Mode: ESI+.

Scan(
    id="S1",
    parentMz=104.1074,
    data=[(58.0658,1022,"C3H8N+ (loss of C2H6O)"),(60.0815,2690,"C3H10N+ (loss of C2H4O)"),(74.0933,63),(104.1074,9999,"C5H14NO+ (precursor)")]
)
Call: Tentative composition C5H14NO+. Confidence 0.52. RT 21.7 min. CE 30.

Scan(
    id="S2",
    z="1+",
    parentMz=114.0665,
    data=[(69.0704,60),(72.0450,101,"C3H6NO+ (loss of CH2N2)"),(72.0814,78),(79.0548,102),(86.0719,1565,"C3H8N3+ (loss of CO)"),(96.0812,53),(97.0767,82),(104.0822,144),(114.0665,9999,"C4H8N3O+ (precursor)")]
)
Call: [M+H]+ of C4H7N3O; a weak lead is Creatinine, CN1CC(=O)NC1=N or something close to it. Likely class: Carboxylic acids and derivatives. Confidence 0.54. RT 21.7 min. CE 30.
Possible structures (probability): Creatinine, CN1CC(=O)NC1=N as [M+H]+ (0.38) | Creatine, CN(CC(=O)O)C(=N)N as [M+H-H2O]+ (0.07) | something else (0.55)

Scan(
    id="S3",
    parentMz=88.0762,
    data=[(53.0392,261,"C4H5+ (loss of H2O + NH3)"),(59.0031,189),(59.0499,926,"C3H7O+ (loss of CH3N)"),(64.0701,269),(66.9501,261),(70.0658,4877,"C4H8N+ (loss of H2O)"),(71.0497,516,"C4H7O+ (loss of NH3)"),(72.9986,222),(88.0762,9999,"C4H10NO+ (precursor)")]
)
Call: Ion C4H10NO+, likely [M+H]+ of C4H9NO; structure open. Confidence 0.86. RT 21.7 min. CE 30.
Possible structures for C4H9NO [M+H]+ (probability): 3-aminobut-3-en-2-ol, C=C(N)C(C)O (0.12) | 1-aminobut-3-en-1-ol, C=CCC(N)O (0.04) | 2-methylazetidin-2-ol, CC1(O)CCN1 (0.04) | something else (0.80)

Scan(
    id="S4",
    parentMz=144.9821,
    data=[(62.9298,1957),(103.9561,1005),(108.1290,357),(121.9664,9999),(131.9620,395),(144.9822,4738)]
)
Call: Likely inorganic or metal-containing ion. Confidence 0.80. RT 21.7 min. CE 30.

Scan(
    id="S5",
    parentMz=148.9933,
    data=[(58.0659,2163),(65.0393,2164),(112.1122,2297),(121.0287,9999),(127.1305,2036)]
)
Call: No confident formula. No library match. RT 21.7 min. CE 30.

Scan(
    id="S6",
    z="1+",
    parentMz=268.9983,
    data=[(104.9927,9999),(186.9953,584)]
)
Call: Probably not a sample metabolite as such: salt cluster ion, C6H9O6Na4+. This scan alone may not settle the call. Confidence 0.95. RT 21.7 min. CE 30.

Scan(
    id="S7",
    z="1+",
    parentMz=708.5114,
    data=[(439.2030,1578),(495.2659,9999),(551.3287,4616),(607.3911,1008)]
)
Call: Candidate ion formulas, none certain: C44H71NO4P+, score 0.19. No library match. RT 21.7 min. CE 30.

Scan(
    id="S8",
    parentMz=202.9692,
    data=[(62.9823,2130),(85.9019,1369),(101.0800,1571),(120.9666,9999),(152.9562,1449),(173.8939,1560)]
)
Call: Likely inorganic or metal-containing ion. Confidence 0.65. RT 21.7 min. CE 30.

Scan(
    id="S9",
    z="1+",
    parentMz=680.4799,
    data=[(439.2030,1929,"C26H32O4P+"),(495.2658,9999,"C30H40O4P+ (loss of C12H27N)"),(551.3284,4526,"C34H48O4P+ (loss of C8H19N)"),(607.3919,785,"C38H56O4P+ (loss of C4H11N)")]
)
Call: [M+NH4]+ of C42H63O4P; a weak lead is Tris(2,4-di-tert-butylphenyl)phosphate, CC(C)(C)c1ccc(OP(=O)(Oc2ccc(C(C)(C)C)cc2C(C)(C)C)Oc2ccc(C(C)(C)C)cc2C(C)(C)C)c(C(C)(C)C)c1 or something close to it. Confidence 0.60. RT 21.7 min. CE 30.
Possible structures for C42H63O4P [M+NH4]+ (probability): Tris(2,4-di-tert-butylphenyl)phosphate, CC(C)(C)c1ccc(OP(=O)(Oc2ccc(C(C)(C)C)cc2C(C)(C)C)Oc2ccc(C(C)(C)C)cc2C(C)(C)C)c(C(C)(C)C)c1 (0.30) | tris(3,5-ditert-butylphenyl) phosphate, CC(C)(C)c1cc(OP(=O)(Oc2cc(C(C)(C)C)cc(C(C)(C)C)c2)Oc2cc(C(C)(C)C)cc(C(C)(C)C)c2)cc(C(C)(C)C)c1 (0.03) | something else (0.67)

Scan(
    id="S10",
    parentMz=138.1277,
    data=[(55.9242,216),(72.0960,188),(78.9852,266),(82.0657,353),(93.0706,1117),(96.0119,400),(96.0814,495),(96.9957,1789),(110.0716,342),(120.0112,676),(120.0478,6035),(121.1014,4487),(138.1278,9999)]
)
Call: The ion is C9H16N+. The spectrum may be mixed. RT 21.7 min. CE 30.

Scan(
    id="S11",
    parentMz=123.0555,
    data=[(80.0501,1448,"C5H6N+ (loss of HNCO)"),(96.0449,458,"C5H6NO+ (loss of HCN)"),(106.0291,135,"C6H4NO+ (loss of NH3)"),(123.0556,9999,"C6H7N2O+ (precursor)")]
)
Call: Likely Nicotinamide, NC(=O)c1cccnc1 (C6H6N2O, [M+H]+). Likely class: Pyridines and derivatives. Confidence 0.73. RT 21.7 min. CE 30.
Possible structures for C6H6N2O [M+H]+ (probability): Nicotinamide, NC(=O)c1cccnc1 (0.73) | something else (0.27)

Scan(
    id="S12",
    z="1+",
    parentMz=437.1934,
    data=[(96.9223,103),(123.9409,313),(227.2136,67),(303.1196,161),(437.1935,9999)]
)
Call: Tentative composition C24H30NaO6+. This scan alone may not settle the call. RT 21.7 min. CE 30.

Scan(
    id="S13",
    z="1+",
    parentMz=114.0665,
    data=[(60.0563,68),(69.0706,56),(72.0450,206,"C3H6NO+ (loss of CH2N2)"),(72.0814,64),(86.0719,1326,"C3H8N3+ (loss of CO)"),(104.0822,155),(114.0666,9999,"C4H8N3O+ (precursor)")]
)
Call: [M+H]+ of C4H7N3O; a weak lead is Creatinine, CN1CC(=O)NC1=N or something close to it. Likely class: Carboxylic acids and derivatives. Confidence 0.53. RT 21.7 min. CE 30.
Possible structures (probability): Creatinine, CN1CC(=O)NC1=N as [M+H]+ (0.38) | Creatine, CN(CC(=O)O)C(=N)N as [M+H-H2O]+ (0.07) | something else (0.55)

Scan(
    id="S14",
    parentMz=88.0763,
    data=[(51.8987,241),(53.0393,472,"C4H5+ (loss of H2O + NH3)"),(59.0499,735,"C3H7O+ (loss of CH3N)"),(63.9937,248),(64.0103,219),(70.0658,5820,"C4H8N+ (loss of H2O)"),(71.0349,213),(71.0498,840,"C4H7O+ (loss of NH3)"),(72.9987,367),(88.0763,9999,"C4H10NO+ (precursor)")]
)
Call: Ion C4H10NO+, likely [M+H]+ of C4H9NO; structure open. Confidence 0.86. RT 21.7 min. CE 30.
Possible structures for C4H9NO [M+H]+ (probability): 3-aminobut-3-en-2-ol, C=C(N)C(C)O (0.12) | 1-aminobut-3-en-1-ol, C=CCC(N)O (0.04) | 2-methylazetidin-2-ol, CC1(O)CCN1 (0.04) | something else (0.80)

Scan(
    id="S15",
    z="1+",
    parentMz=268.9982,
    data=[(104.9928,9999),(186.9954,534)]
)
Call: Probably not a sample metabolite as such: salt cluster ion, C6H9O6Na4+. This scan alone may not settle the call. Confidence 0.95. RT 21.8 min. CE 30.

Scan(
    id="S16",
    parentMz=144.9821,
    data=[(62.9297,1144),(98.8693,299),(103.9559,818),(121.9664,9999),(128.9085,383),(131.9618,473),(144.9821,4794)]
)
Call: Likely inorganic or metal-containing ion. Confidence 0.80. RT 21.8 min. CE 30.

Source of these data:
Source: Mus musculus
MS platform: Thermo Q Exactive HF-X Orbitrap
Material: Liver
Genotype: hepatic Pptc7 knockout
Treatment: fasting 18 h
Extract: acetonitrile/methanol/water 4/4/2
Method: HILIC positive mode
Study: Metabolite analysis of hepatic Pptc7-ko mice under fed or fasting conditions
